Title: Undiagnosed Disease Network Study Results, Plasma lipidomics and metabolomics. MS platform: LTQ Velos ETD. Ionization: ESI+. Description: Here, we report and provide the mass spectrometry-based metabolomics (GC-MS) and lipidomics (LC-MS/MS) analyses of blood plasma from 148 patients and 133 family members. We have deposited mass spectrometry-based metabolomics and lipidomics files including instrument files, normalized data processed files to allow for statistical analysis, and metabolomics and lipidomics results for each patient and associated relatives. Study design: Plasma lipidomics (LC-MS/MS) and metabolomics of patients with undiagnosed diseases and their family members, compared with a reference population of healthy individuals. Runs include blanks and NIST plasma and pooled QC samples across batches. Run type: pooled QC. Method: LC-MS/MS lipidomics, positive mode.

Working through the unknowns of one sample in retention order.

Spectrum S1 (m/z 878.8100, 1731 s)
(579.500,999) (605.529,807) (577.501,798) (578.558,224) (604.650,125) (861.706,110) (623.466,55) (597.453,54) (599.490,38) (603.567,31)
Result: Best ion formula, uncertain: C55H108NO6+. This scan alone may not settle the call. Some main peaks are unassigned, so the spectrum may be mixed.

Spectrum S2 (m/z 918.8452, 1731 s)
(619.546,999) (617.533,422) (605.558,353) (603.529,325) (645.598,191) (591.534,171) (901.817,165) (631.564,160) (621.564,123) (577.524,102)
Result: The ion is C58H112NO6+.

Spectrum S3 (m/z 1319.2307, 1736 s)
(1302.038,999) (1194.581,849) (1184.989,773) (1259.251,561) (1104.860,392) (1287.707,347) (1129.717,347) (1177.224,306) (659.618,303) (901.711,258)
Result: Best ion formula, uncertain: C90H160NO4+. This ion alone may not settle the call.

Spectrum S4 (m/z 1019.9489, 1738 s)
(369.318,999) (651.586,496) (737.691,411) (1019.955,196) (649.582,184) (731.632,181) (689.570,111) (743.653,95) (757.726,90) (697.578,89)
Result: Best ion formula, uncertain: C72H123O2+. This scan alone may not settle the call.

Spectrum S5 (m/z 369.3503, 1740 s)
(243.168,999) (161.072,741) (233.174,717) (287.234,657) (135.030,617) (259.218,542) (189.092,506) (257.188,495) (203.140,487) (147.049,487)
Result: The ion is C27H45+. This scan alone may not settle the call. Some main peaks are unassigned, so the spectrum may be mixed.

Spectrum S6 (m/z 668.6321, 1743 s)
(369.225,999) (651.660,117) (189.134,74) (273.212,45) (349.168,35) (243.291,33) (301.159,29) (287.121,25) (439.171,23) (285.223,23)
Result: The ion is C45H82NO2+. This scan alone may not settle the call. Some main peaks are unassigned, so the spectrum may be mixed.

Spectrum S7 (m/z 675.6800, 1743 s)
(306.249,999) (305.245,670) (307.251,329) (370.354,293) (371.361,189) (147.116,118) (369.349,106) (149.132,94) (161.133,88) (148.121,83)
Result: Fragments with one fitting formula: 161.133 C12H17+, 149.132 C11H17+, 147.116 C11H15+.

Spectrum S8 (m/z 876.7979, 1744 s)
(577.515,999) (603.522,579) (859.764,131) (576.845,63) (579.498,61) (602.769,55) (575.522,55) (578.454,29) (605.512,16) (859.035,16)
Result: The ion is C55H106NO6+.

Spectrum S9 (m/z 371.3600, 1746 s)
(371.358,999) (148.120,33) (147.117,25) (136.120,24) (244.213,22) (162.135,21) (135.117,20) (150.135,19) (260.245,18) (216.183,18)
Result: Fragments with one fitting formula: 147.117 C11H15+, 135.117 C10H15+.

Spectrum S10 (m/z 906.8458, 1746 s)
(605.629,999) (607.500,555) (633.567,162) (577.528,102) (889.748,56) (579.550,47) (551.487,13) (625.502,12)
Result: Best ion formula, uncertain: C57H112NO6+. This scan alone may not settle the call.

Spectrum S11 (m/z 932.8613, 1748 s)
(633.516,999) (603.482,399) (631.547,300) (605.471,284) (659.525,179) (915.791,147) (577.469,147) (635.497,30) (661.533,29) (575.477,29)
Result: The ion is C59H114NO6+. Some main peaks are unassigned, so the spectrum may be mixed.

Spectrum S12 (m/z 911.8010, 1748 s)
(911.804,999) [C57H108NaO6+ precursor] (627.532,177) [C39H72NaO4+] (605.551,164) [C39H73O4+] (607.566,87) [C39H75O4+] (629.548,75) (628.536,48) (606.554,45) (608.569,22) (655.565,22) [C41H76NaO4+] (633.582,21) [C41H77O4+]
Result: Likely formula C57H108O6 ([M+Na]+, ion C57H108NaO6+).

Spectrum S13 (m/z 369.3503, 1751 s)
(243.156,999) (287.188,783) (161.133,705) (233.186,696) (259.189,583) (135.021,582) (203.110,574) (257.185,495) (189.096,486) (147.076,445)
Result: Best ion formula, uncertain: C27H45+. This scan alone may not settle the call. Some main peaks are unassigned, so the spectrum may be mixed.

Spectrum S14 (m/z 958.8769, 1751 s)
(601.518,999) [C39H69O4+] (659.605,915) (661.604,792) (941.822,553) (685.587,136) (603.522,132) (575.511,100) (657.618,85) [C44H81O3+] (923.818,79) (631.526,31)
Result: Best ion formula, uncertain: C61H116NO6+. This scan alone may not settle the call.

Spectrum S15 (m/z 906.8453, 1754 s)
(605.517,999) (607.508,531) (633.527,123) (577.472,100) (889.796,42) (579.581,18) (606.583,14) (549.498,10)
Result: Best ion formula, uncertain: C57H112NO6+. Some main peaks are unassigned, so the spectrum may be mixed.
